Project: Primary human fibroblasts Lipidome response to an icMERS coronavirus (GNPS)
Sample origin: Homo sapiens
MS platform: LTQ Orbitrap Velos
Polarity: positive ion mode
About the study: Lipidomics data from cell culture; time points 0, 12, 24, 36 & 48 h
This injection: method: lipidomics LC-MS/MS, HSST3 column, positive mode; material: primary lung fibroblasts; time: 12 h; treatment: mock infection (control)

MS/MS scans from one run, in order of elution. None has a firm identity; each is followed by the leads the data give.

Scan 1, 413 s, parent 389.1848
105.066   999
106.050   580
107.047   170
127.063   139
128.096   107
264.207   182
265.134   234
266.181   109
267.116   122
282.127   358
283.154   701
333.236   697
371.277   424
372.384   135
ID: Small ions: 106.050 C3H8NO3+, 105.066 C3H9N2O2+.

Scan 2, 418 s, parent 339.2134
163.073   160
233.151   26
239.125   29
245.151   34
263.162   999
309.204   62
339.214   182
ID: Formula candidates: C14H31N2O7+ (score 0.19, explains 69%); C17H32NaO5+ (score 0.11, explains 85%).

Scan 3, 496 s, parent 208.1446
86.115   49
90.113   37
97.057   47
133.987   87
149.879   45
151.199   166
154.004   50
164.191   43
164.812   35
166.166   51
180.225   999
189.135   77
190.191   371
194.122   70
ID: Ion formula C11H18N3O+; adduct and structure open. This scan alone may not settle the call. Some main peaks are unassigned, so the spectrum may be mixed.

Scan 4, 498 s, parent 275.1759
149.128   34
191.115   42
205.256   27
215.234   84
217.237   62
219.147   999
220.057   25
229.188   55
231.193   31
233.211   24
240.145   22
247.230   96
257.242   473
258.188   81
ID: Best ion formula, uncertain: C16H23N2O2+. This scan alone may not settle the call.

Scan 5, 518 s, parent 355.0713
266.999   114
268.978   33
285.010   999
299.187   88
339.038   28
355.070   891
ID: Likely siloxane background ion.

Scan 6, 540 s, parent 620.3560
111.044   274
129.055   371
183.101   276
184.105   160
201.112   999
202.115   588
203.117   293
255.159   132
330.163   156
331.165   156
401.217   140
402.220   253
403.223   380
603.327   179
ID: Best ion formula, uncertain: C30H52NO12+. The selected precursor is its M+2 isotope peak.

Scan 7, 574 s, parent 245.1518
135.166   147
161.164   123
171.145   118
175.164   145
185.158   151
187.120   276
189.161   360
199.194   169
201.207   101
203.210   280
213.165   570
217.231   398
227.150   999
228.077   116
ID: Not annotated.

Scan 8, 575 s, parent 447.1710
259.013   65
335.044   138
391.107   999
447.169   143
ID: Formula candidates: C29H23N2O3+ (score 0.25, explains 89%). Losses from the precursor: C4H8 to 391.107.

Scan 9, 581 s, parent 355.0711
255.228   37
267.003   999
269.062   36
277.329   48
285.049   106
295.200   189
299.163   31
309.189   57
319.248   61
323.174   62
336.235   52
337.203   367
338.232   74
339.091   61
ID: Likely siloxane background ion. This scan alone may not settle the call.

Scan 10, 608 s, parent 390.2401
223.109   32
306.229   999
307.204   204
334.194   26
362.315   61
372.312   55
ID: Formula candidates: C19H37NO5P+ (score 0.16, explains 73%).

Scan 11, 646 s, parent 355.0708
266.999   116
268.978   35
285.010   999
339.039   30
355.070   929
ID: Likely siloxane background ion.

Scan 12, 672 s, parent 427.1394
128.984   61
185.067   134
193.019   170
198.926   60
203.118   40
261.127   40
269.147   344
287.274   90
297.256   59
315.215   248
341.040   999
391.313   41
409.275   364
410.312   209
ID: Best ion formula, uncertain: C23H23O8+. This scan alone may not settle the call. Some main peaks are unassigned, so the spectrum may be mixed.

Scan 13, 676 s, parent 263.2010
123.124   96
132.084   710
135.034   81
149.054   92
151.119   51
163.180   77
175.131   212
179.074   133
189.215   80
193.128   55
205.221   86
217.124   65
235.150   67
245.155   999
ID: Best ion formula, uncertain: C17H27O2+. This scan alone may not settle the call. Some main peaks are unassigned, so the spectrum may be mixed.

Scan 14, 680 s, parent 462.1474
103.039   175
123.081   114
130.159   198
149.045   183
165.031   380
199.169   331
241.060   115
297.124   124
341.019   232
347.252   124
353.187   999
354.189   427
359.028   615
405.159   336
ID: Small ions: 130.159 C8H20N+, 123.081 C8H11O+, 103.039 C4H7O3+.

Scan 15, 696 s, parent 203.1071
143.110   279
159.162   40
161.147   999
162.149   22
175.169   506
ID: Ion formula C13H15O2+; adduct and structure open. This scan alone may not settle the call. Some main peaks are unassigned, so the spectrum may be mixed.

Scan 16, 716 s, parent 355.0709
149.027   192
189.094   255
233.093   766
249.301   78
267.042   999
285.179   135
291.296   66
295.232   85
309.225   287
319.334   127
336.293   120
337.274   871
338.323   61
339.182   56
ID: Likely siloxane background ion. This scan alone may not settle the call.

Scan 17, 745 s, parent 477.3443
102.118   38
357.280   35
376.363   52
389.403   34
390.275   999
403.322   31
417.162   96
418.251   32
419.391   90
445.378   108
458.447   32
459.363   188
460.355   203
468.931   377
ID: Best ion formula, uncertain: C26H45N4O4+. Class: Carboxylic acids and derivatives.
Peaks:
390.275 C22H36N3O3+

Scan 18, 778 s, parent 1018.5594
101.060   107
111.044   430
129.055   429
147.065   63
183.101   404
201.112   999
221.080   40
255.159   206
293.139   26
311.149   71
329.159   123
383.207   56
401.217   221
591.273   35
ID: C50H84NO20+; most likely C50H80O20 as [M+NH4]+. No structure assigned.
Chance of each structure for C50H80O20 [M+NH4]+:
O=C1CCCCC(=O)OCCCCOC(=O)CCCCC(=O)OCCCCOC(=O)CCCCC(=O)OCCCCOC(=O)CCCCC(=O)OCCCCOC(=O)CCCCC(=O)OCCCCO1, p=0.20
something else, p=0.80
Peaks:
101.060 C5H9O2+
111.044 C6H7O2+
129.055 C6H9O3+
147.065 C6H11O4+
183.101 C10H15O3+
201.112 C10H17O4+
221.080 C12H13O4+
255.159 C14H23O4+
311.149 C16H23O6+
329.159 C16H25O7+
383.207 C20H31O7+
401.217 C20H33O8+

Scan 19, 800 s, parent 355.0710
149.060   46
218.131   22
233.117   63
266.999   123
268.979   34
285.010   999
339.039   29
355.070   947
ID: Likely siloxane background ion.

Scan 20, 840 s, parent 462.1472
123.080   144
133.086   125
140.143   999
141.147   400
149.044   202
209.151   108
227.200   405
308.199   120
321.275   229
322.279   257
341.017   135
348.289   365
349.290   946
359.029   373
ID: Small ions: 140.143 C9H18N+.

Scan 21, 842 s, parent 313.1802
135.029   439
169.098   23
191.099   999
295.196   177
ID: Ion formula C20H25O3+; adduct and structure open. This scan alone may not settle the call. Some main peaks are unassigned, so the spectrum may be mixed.

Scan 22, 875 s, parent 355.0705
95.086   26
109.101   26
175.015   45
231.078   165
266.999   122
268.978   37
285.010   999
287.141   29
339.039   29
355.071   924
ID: Likely siloxane background ion.

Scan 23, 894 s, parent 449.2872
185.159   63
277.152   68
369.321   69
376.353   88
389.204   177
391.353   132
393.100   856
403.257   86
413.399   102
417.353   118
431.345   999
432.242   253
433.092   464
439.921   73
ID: Best ion formula, uncertain: C24H42NaO6+. Another ion of the same compound would help confirm this.

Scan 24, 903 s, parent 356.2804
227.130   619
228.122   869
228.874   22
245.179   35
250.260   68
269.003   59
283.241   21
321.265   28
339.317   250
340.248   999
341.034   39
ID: Best ion formula, uncertain: C20H38NO4+.
Peaks:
228.122 C11H18NO4+
340.248 C19H34NO4+

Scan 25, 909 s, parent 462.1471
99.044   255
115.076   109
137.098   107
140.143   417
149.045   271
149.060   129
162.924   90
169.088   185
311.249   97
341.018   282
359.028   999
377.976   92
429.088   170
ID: Small ions: 140.143 C9H18N+, 115.076 C6H11O2+.

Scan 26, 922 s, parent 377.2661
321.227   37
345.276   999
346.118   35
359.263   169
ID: Formula candidates: C18H37N2O6+ (score 0.09, explains 50%).

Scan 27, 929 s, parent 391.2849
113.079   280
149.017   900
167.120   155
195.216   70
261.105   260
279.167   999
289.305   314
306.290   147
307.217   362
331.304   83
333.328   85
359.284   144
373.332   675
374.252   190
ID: Best ion formula, uncertain: C24H39O4+. This scan alone may not settle the call. Some main peaks are unassigned, so the spectrum may be mixed.

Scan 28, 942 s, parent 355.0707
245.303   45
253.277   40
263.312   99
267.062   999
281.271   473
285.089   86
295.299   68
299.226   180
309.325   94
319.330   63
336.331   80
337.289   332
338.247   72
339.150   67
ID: Likely siloxane background ion. This scan alone may not settle the call.

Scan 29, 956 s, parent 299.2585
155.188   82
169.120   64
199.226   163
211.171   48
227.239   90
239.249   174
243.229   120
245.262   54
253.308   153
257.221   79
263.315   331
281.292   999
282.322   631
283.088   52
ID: Best ion formula, uncertain: C18H35O3+. Some main peaks are unassigned, so the spectrum may be mixed.
